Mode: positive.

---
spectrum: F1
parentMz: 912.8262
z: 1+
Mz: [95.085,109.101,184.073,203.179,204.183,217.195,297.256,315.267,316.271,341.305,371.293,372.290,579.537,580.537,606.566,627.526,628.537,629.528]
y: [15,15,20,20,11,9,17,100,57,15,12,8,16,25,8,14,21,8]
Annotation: By mass alone: 109.101 C8H13+, 95.085 C7H11+. Retention 71.7 min.

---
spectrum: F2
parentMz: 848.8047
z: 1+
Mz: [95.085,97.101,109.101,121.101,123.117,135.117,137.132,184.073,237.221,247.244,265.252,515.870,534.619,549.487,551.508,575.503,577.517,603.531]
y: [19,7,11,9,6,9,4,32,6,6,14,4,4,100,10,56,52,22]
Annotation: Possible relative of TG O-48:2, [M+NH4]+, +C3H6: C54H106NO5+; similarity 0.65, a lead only. By mass alone: 135.117 C10H15+, 123.117 C9H15+, 121.101 C9H13+, 109.101 C8H13+, 97.101 C7H13+, 95.085 C7H11+. Retention 72.0 min.

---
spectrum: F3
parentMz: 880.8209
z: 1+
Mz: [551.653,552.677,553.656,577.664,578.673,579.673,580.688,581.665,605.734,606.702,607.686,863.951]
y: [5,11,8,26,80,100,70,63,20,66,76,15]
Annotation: Best ion formula, uncertain: C55H108NO6+. The selected precursor is its M+2 isotope peak. Retention 71.8 min.

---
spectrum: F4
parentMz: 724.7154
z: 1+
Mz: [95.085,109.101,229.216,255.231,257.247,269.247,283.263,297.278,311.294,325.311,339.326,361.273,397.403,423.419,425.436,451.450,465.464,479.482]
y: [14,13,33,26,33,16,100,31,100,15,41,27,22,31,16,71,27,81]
ann: ["C7H11+","C8H13+","C14H29O2+","C16H31O2+","C16H33O2+","C17H33O2+","C18H35O2+","C19H37O2+","C20H39O2+","C21H41O2+","C22H43O2+",null,"C26H53O2+","C28H55O2+","C28H57O2+","C30H59O2+","C31H61O2+","C32H63O2+"]
Annotation: Best ion formula, uncertain: C46H94NO4+. Estimated probability 0.68. Retention 71.8 min.

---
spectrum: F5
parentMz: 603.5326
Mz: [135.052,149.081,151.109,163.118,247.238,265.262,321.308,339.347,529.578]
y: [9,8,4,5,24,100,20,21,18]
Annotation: Best ion formula, uncertain: C39H71O4+. Some main peaks are unassigned, so the spectrum may be mixed. Retention 71.8 min.

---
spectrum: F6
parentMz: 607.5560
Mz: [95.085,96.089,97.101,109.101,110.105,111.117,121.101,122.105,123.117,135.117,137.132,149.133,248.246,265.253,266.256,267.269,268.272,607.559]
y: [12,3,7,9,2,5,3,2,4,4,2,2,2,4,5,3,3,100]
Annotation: Best ion formula, uncertain: C39H73O4+. Retention 71.9 min.

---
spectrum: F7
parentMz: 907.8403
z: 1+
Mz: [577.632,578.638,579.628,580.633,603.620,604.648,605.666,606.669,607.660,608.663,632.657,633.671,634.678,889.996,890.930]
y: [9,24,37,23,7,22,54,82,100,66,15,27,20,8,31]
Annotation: Best ion formula, uncertain: C56H111N2O6+. This ion alone may not settle the call. Retention 71.8 min.

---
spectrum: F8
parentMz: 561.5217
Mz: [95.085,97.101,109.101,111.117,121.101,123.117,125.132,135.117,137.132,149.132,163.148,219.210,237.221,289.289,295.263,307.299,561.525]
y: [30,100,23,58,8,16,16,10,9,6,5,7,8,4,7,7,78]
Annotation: Ranked ion formulas (unconfirmed): C37H69O3+ (score 0.85, explains 100%). Under C37H69O3+: peaks explained: 307.299 C21H39O+, 295.263 C19H35O2+, 289.289 C21H37+, 237.221 C16H29O+, 219.210 C16H27+, 163.148 C12H19+, 149.132 C11H17+, 137.132 C10H17+, 135.117 C10H15+, 125.132 C9H17+, 123.117 C9H15+, 121.101 C9H13+, 111.117 C8H15+, 109.101 C8H13+, 97.101 C7H13+, 95.085 C7H11+. Retention 71.7 min.

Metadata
Organism: Homo sapiens
Instrument: LTQ Orbitrap Velos
Treatment: icMERS-CoV infection
Material: Calu-3 2B4 cells
Method: lipidomics, positive mode
Time: 3 hours
Dataset: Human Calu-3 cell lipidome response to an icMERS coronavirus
